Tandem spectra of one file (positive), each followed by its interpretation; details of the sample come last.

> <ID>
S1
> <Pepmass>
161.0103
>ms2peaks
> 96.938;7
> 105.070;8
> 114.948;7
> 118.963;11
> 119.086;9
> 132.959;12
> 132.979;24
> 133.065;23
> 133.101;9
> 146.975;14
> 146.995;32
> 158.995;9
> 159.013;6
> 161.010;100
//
Neutral losses: C2H4 to 132.979, C3H6 to 118.963. Formula: undetermined. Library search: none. Elutes at 1.2 min.

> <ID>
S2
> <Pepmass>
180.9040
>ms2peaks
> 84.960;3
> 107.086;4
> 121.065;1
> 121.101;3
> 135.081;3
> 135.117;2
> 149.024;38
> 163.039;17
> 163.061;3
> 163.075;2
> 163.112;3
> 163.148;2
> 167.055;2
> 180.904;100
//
Formula: undetermined. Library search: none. Elutes at 1.9 min.

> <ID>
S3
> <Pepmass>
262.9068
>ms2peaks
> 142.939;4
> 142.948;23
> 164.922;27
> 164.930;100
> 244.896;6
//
Reads as inorganic or metal-containing ion. Elutes at 1.9 min.

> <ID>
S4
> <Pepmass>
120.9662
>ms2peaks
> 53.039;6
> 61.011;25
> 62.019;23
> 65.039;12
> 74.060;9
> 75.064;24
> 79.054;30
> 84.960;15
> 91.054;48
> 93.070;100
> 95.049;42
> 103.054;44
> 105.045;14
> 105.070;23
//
Formula: undetermined. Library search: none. Elutes at 1.9 min.

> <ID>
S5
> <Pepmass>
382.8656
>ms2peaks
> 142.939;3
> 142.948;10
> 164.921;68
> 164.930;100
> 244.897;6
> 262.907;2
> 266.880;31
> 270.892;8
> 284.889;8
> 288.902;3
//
Reads as inorganic or metal-containing ion. Elutes at 1.9 min.

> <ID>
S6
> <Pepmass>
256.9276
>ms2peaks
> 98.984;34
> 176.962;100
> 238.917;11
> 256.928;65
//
Reads as inorganic or metal-containing ion. Elutes at 2.0 min.

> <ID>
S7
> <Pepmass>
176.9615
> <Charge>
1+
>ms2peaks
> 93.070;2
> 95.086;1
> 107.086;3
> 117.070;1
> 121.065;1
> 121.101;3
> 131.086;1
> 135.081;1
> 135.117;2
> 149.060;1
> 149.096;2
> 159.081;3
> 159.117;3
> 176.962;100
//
Formula: undetermined. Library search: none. Elutes at 2.0 min.

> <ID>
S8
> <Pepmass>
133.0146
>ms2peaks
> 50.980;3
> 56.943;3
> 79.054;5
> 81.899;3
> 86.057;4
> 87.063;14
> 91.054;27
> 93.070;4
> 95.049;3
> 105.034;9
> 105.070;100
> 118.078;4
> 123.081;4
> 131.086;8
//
Formula: undetermined. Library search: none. Elutes at 2.0 min.

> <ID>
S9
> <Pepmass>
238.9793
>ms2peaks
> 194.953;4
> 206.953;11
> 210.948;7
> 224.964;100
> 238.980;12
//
Reads as inorganic or metal-containing ion. Elutes at 2.1 min.

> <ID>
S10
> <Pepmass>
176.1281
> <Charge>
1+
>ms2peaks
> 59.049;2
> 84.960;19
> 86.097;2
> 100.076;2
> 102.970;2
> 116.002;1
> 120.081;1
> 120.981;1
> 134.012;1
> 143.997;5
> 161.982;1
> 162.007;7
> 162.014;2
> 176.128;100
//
Ion formula probably C8H18NO3+. Elutes at 2.2 min.

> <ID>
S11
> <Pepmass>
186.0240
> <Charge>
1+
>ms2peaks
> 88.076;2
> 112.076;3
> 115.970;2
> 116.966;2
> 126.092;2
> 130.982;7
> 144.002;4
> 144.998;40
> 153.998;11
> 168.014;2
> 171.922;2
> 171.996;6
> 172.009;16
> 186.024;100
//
Neutral losses: CH4O to 153.998. Formula: undetermined. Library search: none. Elutes at 2.3 min.

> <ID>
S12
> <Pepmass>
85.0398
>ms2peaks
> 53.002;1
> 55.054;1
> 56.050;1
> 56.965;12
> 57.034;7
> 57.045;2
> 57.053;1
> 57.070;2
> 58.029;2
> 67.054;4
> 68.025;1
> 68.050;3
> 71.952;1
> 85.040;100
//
Neutral losses: HCN to 58.029, CO to 57.045. Low-mass fragments fit 58.029 C2H4NO+, 57.045 C2H5N2+, 57.034 C3H5O+. Formula: undetermined. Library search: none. Elutes at 2.6 min.

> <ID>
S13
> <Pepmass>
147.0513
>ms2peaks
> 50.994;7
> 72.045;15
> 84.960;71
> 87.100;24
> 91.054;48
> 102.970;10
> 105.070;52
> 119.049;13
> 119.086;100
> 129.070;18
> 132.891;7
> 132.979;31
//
Low-mass fragments fit 72.045 C3H6NO+. Formula: undetermined. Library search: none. Elutes at 2.8 min.

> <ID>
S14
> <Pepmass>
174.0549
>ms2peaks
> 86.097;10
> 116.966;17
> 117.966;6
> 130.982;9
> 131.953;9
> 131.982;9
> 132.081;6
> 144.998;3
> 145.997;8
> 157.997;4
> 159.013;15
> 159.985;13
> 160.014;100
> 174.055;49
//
Formula: undetermined. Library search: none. Elutes at 3.6 min.

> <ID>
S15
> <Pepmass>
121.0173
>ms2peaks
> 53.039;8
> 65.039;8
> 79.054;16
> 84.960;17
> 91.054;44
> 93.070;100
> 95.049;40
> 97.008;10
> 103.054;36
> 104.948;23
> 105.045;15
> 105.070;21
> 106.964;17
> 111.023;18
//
Formula: undetermined. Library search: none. Elutes at 3.8 min.

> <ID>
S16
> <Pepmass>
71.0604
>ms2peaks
> 53.003;2
> 53.039;2
> 54.034;70 "C3H4N+ (loss of NH3)"
> 56.965;2
> 71.061;100 "C3H7N2+ (precursor)"
//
Tentatively Aminopropionitrile, N#CCCN or a related isomer (C3H6N2, [M+H]+). Elutes at 4.2 min.
Ranked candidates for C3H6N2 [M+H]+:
  Aminopropionitrile, N#CCCN (0.48)
  other (0.52)

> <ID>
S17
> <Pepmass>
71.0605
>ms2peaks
> 53.003;1
> 54.034;69 "C3H4N+ (loss of NH3)"
> 56.965;3
> 71.061;100 "C3H7N2+ (precursor)"
//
Tentatively Aminopropionitrile, N#CCCN or a related isomer (C3H6N2, [M+H]+). Elutes at 4.4 min.
Ranked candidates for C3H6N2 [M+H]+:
  Aminopropionitrile, N#CCCN (0.48)
  other (0.52)

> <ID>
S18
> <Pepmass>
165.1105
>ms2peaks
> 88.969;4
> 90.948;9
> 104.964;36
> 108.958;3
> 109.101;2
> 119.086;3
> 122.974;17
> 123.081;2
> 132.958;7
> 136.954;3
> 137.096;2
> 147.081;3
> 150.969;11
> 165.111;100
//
Formula: undetermined. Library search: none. Elutes at 4.6 min.

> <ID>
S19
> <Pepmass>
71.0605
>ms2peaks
> 53.003;3
> 54.034;72 "C3H4N+ (loss of NH3)"
> 56.026;1
> 71.061;100 "C3H7N2+ (precursor)"
//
Tentatively Aminopropionitrile, N#CCCN or a related isomer (C3H6N2, [M+H]+). Class: Organonitrogen compounds. Elutes at 4.6 min.
Ranked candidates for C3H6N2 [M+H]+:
  Aminopropionitrile, N#CCCN (0.48)
  other (0.52)

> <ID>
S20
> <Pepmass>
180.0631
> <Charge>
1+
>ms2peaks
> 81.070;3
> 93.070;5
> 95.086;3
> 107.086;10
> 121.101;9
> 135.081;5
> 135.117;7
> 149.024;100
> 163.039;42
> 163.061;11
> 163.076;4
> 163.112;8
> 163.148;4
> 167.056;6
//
Ion formula probably C7H11NNaO3+. Another ion of the same compound would help confirm this. Some main peaks are unassigned, so the spectrum may be mixed. Elutes at 5.9 min.

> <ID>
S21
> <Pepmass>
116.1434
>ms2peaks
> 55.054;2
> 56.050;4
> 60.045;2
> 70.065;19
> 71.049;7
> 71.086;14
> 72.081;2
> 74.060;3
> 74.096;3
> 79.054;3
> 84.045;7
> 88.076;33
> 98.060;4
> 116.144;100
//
Ion formula C7H18N+; adduct and structure open. Elutes at 8.2 min.

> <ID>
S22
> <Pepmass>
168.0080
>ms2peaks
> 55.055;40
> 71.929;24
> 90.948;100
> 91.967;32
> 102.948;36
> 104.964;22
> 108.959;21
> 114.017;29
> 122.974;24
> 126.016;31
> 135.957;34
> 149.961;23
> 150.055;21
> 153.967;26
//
Reads as inorganic or metal-containing ion. Elutes at 8.3 min.

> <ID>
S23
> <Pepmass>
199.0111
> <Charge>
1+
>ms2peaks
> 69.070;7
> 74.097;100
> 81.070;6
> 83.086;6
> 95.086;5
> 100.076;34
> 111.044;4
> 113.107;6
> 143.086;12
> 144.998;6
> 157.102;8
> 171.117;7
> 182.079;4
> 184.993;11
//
Formula: undetermined. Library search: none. Elutes at 8.7 min.

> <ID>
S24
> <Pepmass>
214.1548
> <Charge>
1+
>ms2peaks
> 57.070;1 "C4H9+ (loss of C6H11N3O2)"
> 60.056;1
> 71.086;1 "C5H11+ (loss of C5H9N3O2)"
> 72.056;3
> 95.086;2 "C7H11+ (loss of C3H9N3O2)"
> 137.107;1 "C8H13N2+ (loss of C2H7NO2)"
> 141.001;1
> 154.134;7 "C8H16N3+ (loss of C2H4O2)"
> 214.155;100 "C10H20N3O2+ (precursor)"
//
Ion C10H20N3O2+, likely [M+H]+ of C10H19N3O2; structure open. Elutes at 10.5 min.

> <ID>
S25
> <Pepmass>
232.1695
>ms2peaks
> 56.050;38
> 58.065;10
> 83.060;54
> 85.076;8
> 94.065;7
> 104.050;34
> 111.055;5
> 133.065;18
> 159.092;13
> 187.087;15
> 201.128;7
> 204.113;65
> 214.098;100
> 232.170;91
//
Ion formula probably C15H22NO+. Another ion of the same compound would help confirm this. Some main peaks are unassigned, so the spectrum may be mixed. Elutes at 10.7 min.

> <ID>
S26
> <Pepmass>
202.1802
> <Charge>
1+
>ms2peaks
> 86.097;100 "C5H12N+ (loss of C6H12O2)"
> 146.118;6 "C7H16NO2+ (loss of C4H8)"
> 202.180;52 "C11H24NO2+ (precursor)"
//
Ion C11H24NO2+, likely [M+H]+ of C11H23NO2; structure open. Elutes at 11.3 min.

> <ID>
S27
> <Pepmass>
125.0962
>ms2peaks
> 55.018;8 "C3H3O+ (loss of C5H10)"
> 55.055;19 "C4H7+ (loss of C4H6O)"
> 67.054;5 "C5H7+ (loss of C3H6O)"
> 69.034;12 "C4H5O+ (loss of C4H8)"
> 69.070;9 "C5H9+ (loss of C3H4O)"
> 79.054;22 "C6H7+ (loss of C2H6O)"
> 81.070;16 "C6H9+ (loss of C2H4O)"
> 83.049;17 "C5H7O+ (loss of C3H6)"
> 97.008;8
> 97.065;15 "C6H9O+ (loss of C2H4)"
> 107.049;5
> 107.086;22 "C8H11+ (loss of H2O)"
> 111.024;42
> 125.096;100 "C8H13O+ (precursor)"
//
Ion formula C8H13O+; adduct and structure open. Elutes at 11.3 min.

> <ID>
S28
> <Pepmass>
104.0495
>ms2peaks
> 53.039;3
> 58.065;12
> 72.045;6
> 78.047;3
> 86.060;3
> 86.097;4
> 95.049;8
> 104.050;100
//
Ion formula probably C7H6N+. Elutes at 11.5 min.

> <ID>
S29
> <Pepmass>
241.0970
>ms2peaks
> 69.034;4 "C4H5O+ (loss of C10H8N2O)"
> 81.070;1
> 107.086;2
> 157.101;2
> 171.081;2
> 185.133;6
> 195.117;2
> 199.076;2
> 199.112;2
> 213.091;3
> 213.128;14
> 223.087;61 "C14H11N2O+ (loss of H2O)"
> 223.112;2
> 241.097;100 "C14H13N2O2+ (precursor)"
//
Tentatively O=C(O)CCc1nccc2c1[nH]c1ccccc12 or a related isomer (C14H12N2O2, [M+H]+). Elutes at 12.3 min.
Ranked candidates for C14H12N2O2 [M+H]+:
  O=C(O)CCc1nccc2c1[nH]c1ccccc12 (0.37)
  3-(1H-perimidin-2-yl)propanoic acid, O=C(O)CCC1=Nc2cccc3cccc(c23)N1 (0.04)
  [9-(hydroxymethyl)-1,10-phenanthrolin-2-yl]methanol, OCc1ccc2ccc3ccc(CO)nc3c2n1 (0.03)
  1,6-phenazinedimethanol, OCc1cccc2nc3c(CO)cccc3nc12 (0.03)
  other (0.53)

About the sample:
Instrument: Q Exactive HF
Sample metadata: extract: solid-phase extraction (HLB disk), acetonitrile/water 10:90; setting: river, Luxembourg monitoring; material: river surface water; method: LC-HRMS Q Exactive HF, positive mode
Dataset: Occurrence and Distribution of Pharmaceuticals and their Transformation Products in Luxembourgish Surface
